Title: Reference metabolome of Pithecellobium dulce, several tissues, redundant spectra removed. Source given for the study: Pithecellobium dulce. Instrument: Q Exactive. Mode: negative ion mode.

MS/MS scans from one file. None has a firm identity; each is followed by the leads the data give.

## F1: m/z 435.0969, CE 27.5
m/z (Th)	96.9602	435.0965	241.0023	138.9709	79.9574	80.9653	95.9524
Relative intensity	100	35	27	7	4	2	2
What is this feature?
Ranked ion formulas (unconfirmed): C18H19N4O7S-, score 0.61; C17H23O11S-, score 0.10. If right, neutral C18H20N4O7S, [M-H]-. If C18H19N4O7S-: fragments: 138.9709 C2H3O5S-, 96.9602 HO4S-.

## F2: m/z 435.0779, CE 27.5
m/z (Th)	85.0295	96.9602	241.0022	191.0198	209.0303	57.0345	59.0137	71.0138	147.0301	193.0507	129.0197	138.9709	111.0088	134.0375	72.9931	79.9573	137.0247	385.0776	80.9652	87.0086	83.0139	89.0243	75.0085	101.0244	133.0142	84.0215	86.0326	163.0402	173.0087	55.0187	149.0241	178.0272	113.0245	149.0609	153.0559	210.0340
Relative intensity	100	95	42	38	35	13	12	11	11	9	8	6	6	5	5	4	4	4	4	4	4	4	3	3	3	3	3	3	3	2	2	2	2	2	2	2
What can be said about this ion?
Ranked ion formulas (unconfirmed): C17H23O9S2-, score 0.15. Small ions: 147.0301 C5H7O5-, 129.0197 C5H5O4-, 111.0088 C5H3O3-, 85.0295 C4H5O2-, 71.0138 C3H3O2-, 59.0137 C2H3O2-, 57.0345 C3H5O-.

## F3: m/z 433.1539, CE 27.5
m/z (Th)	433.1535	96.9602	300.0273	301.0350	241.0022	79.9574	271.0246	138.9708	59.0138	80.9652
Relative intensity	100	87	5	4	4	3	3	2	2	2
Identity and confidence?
Ranked ion formulas (unconfirmed): C20H25N4O5S-, score 0.38.

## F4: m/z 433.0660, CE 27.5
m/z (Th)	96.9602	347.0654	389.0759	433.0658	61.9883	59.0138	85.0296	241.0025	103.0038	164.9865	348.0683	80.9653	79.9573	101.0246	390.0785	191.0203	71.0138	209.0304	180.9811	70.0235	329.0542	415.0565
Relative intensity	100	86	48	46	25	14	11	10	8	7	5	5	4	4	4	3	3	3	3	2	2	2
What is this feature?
Ranked ion formulas (unconfirmed): C17H22ClN2O5S2-, score 0.29. Small ions: 103.0038 C3H3O4-, 85.0296 C4H5O2-, 59.0138 C2H3O2-.

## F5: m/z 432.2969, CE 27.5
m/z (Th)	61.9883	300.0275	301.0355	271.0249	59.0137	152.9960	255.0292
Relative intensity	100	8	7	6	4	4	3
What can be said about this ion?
Ranked ion formulas (unconfirmed): C22H42NO7-, score 0.31.

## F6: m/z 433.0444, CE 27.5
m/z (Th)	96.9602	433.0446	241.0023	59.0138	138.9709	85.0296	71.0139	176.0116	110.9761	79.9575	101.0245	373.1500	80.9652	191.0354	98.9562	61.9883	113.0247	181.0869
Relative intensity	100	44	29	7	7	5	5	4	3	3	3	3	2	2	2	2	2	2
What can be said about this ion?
Ranked ion formulas (unconfirmed): C16H17O12S-, score 0.29. Small ions: 59.0138 C2H3O2-.

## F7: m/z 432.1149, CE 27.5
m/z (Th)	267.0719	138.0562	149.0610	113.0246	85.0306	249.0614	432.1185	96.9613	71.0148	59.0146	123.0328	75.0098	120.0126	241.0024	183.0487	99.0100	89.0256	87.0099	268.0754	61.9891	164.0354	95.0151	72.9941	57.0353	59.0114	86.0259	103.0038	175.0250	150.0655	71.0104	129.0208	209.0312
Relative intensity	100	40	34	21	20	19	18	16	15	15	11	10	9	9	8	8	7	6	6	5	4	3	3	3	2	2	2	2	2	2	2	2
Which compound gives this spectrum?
Best ion formula, uncertain: C17H22NO12-.
Peaks:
- 432.1185: C17H22NO12- (precursor)
- 267.0719: C9H15O9-
- 249.0614: C9H13O8-
- 164.0354: C8H6NO3-
- 149.0610: C9H9O2-
- 138.0562: C7H8NO2-
- 123.0328: C6H5NO2-•
- 113.0246: C5H5O3-
- 75.0098: C2H3O3-
- 71.0148: C3H3O2-
- 59.0146: C2H3O2-

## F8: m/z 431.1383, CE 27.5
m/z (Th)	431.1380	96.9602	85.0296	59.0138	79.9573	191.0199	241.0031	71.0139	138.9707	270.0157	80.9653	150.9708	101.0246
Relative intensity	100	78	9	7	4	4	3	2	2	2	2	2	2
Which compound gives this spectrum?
Ranked ion formulas (unconfirmed): C19H27O9S-, score 0.09. Small ions: 85.0296 C4H5O2-, 59.0138 C2H3O2-.
